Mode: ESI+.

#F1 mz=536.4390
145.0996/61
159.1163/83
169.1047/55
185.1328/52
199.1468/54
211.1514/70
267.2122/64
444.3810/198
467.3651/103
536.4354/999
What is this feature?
Fragments with one fitting formula: 159.1163 C12H15+. Elutes at 9.6 min.

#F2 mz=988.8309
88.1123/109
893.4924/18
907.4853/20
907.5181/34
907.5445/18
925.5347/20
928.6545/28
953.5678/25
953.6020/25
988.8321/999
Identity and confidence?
Best ion formula, uncertain: C64H110NO6+. Elutes at 9.8 min.

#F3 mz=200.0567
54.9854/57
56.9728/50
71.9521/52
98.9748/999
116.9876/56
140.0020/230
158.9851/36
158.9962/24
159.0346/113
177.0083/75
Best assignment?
Likely calcium adduct ion: CaC5H15NO3Na+. Confidence 0.61. Elutes at 8.7 min.

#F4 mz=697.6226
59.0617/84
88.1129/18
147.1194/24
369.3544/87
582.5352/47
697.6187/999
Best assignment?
Best ion formula, uncertain: C45H81N2O3+. This ion alone may not settle the call. Elutes at 9.5 min.

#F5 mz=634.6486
264.2641/14
266.2837/214 "C18H36N+"
268.3087/16
284.2941/19 "C18H38NO+"
368.3856/92
368.4101/7
429.3714/8
430.3708/48
616.6350/193 "C42H82NO+ loss of H2O"
634.6487/999 "precursor"
Which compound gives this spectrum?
C42H84NO2+; most likely C42H83NO2 as [M+H]+. No structure assigned. This scan alone may not settle the call. Confidence 0.85. Elutes at 9.0 min.
Candidates for C42H83NO2 [M+H]+, with the chance of each: N-[(2S,3R)-3-hydroxyoctadecan-2-yl]tetracos-15-enamide, CCCCCCCCC=CCCCCCCCCCCCCCC(=O)NC(C)C(O)CCCCCCCCCCCCCCC 25%; something else 75%

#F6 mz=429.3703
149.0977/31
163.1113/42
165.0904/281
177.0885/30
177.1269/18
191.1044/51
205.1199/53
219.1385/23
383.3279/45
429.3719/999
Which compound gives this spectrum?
Neutral losses: C2H6O to 383.3279. Formula candidates: C29H49O2+ (score 0.31, explains 40%); C24H49N2O4+ (score 0.15, explains 47%). Elutes at 9.5 min.

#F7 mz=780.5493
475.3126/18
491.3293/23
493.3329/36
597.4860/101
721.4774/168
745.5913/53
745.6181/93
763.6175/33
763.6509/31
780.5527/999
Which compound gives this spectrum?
Best ion formula, uncertain: C42H80NNaO8P+. The call may need more than this one scan. Elutes at 9.6 min.

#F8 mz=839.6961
124.9978/6
184.0732/279 "C5H15NO4P+"
185.0753/8
449.3499/16
656.5617/7
656.6251/11
780.5757/18
780.6216/7
839.6965/999 "precursor"
Identity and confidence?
C49H96N2O6P+; most likely C49H95N2O6P as [M+H]+. No structure assigned. Confidence 0.83. Elutes at 8.2 min.

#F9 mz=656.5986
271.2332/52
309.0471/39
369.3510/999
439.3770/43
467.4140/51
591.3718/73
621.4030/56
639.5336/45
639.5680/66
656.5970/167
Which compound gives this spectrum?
Formula candidates: C43H78NO3+ (score 0.77, explains 43%). Assuming C43H78NO3+: fragment formulas: 639.5680 C43H75O3+, 369.3510 C27H45+. Elutes at 9.5 min.

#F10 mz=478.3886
88.1128/999 "C5H14N+"
427.3253/46
427.8274/131
478.3914/572 "precursor"
Annotation?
Best ion formula, uncertain: C29H52NO4+. This scan alone may not settle the call. Confidence 0.83. Elutes at 9.0 min.

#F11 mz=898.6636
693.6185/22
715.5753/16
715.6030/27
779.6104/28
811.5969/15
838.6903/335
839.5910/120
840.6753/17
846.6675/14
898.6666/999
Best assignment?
Best ion formula, uncertain: C52H94NNaO7P+. Elutes at 8.7 min.

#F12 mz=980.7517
291.2318/94 "C19H31O2+"
347.2586/21
655.4918/123
963.7258/999 "C58H100NaO9+ loss of NH3"
980.7534/344 "precursor"
Identity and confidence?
Best ion formula, uncertain: C58H103NNaO9+. This ion alone may not settle the call. Confidence 0.60. Elutes at 9.7 min.

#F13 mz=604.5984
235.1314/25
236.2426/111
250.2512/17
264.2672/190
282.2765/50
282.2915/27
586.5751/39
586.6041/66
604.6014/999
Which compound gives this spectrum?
Best ion formula, uncertain: C40H78NO2+. This scan alone may not settle the call. Elutes at 8.5 min.

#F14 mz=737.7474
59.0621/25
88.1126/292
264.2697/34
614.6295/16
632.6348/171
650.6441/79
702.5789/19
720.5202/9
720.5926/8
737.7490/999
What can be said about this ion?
Fragments with one fitting formula: 88.1126 C5H14N+. Formula candidates: C47H97N2O3+ (score 0.22, explains 48%). Elutes at 8.9 min.

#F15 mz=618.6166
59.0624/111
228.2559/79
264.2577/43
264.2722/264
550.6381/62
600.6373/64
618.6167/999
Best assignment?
Best ion formula, uncertain: C41H80NO2+. Elutes at 8.7 min.

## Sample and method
Source: Homo sapiens
Sample: clinical group: control; material: plasma
Study: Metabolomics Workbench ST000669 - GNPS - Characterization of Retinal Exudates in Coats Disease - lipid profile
